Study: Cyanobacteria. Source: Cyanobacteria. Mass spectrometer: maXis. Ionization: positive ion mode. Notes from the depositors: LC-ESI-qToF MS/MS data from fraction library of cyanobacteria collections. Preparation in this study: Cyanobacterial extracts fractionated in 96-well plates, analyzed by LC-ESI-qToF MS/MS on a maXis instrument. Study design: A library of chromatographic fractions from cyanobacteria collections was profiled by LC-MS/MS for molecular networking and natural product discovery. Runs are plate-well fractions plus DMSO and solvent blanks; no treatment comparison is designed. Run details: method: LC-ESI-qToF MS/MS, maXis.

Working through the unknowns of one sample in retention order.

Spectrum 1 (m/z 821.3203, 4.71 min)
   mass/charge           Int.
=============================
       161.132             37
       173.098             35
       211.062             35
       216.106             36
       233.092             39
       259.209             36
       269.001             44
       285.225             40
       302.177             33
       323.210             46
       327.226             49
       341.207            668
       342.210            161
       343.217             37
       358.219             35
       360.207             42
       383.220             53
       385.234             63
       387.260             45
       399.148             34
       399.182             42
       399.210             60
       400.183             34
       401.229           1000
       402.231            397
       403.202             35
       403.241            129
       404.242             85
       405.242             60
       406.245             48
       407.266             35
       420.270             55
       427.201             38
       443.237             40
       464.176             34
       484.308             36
Ion formula probably C40H53O18+.
Annotated peaks: m/z 269.001 C3H9O14+ | m/z 341.207 C22H29O3+ | m/z 383.220 C24H31O4+ | m/z 385.234 C24H33O4+ | m/z 399.210 C31H27+ | m/z 403.241 C31H31+ | m/z 405.242 C27H33O3+

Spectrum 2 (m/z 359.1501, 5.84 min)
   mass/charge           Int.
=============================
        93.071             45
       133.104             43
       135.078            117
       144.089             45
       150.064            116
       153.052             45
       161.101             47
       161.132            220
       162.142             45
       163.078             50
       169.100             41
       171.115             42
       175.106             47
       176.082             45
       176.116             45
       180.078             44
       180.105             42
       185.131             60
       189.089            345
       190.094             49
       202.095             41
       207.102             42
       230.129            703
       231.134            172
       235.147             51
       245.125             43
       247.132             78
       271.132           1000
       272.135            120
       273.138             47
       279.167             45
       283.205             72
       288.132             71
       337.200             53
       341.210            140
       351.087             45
Ion formula probably C20H23O6+.
Annotated peaks: m/z 93.071 C7H9+ | m/z 135.078 C9H11O+ | m/z 161.132 C12H17+ | m/z 169.100 C13H13+ | m/z 171.115 C13H15+ | m/z 185.131 C14H17+ | m/z 189.089 C12H13O2+ | m/z 207.102 C12H15O3+ | m/z 235.147 C18H19+ | m/z 247.132 C15H19O3+ | m/z 271.132 C17H19O3+ loss of C3H4O3

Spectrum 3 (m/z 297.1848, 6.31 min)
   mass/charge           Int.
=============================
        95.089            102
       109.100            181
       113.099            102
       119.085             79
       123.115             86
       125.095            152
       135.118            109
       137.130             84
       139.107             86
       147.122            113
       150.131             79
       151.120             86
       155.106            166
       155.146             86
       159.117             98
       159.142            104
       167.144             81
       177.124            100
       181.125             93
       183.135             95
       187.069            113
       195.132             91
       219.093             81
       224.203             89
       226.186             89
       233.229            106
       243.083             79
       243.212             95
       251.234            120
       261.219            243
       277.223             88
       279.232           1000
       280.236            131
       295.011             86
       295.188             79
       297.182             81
Ion formula probably C18H26NaO2+. Another ion of the same compound would help confirm this. Some main peaks are unassigned, so the spectrum may be mixed.

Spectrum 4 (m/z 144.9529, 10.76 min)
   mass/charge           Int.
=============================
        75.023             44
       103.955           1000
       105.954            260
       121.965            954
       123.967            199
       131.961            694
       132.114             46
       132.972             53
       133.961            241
Likely inorganic or metal-containing ion.

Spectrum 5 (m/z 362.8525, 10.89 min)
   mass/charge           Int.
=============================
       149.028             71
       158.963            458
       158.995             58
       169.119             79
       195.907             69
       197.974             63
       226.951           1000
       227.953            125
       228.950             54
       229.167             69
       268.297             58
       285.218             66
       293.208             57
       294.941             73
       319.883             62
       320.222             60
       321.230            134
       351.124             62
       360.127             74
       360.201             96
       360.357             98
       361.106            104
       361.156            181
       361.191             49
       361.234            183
Likely inorganic or metal-containing ion. This scan alone may not settle the call.

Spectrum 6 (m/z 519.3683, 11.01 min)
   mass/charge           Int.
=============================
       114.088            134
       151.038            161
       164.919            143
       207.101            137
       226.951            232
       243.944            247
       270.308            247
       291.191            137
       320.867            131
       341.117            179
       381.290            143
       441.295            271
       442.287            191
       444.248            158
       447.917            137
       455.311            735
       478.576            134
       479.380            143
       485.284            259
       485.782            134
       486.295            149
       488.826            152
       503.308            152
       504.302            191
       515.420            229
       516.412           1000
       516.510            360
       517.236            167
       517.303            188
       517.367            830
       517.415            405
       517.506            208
Ion formula probably C29H52NaO6+. This scan alone may not settle the call.

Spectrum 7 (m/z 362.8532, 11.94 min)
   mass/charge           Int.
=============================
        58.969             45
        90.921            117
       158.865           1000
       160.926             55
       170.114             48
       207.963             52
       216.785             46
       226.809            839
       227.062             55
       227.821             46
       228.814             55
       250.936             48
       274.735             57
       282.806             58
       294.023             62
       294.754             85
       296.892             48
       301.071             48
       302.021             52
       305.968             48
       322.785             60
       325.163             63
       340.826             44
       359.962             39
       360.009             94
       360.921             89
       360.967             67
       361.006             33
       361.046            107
Likely inorganic or metal-containing ion. This scan alone may not settle the call.

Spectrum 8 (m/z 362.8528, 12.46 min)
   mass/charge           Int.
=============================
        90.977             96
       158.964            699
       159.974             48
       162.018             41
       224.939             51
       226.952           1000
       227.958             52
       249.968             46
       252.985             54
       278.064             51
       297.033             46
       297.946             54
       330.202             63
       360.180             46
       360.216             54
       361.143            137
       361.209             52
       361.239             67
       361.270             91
Likely inorganic or metal-containing ion.
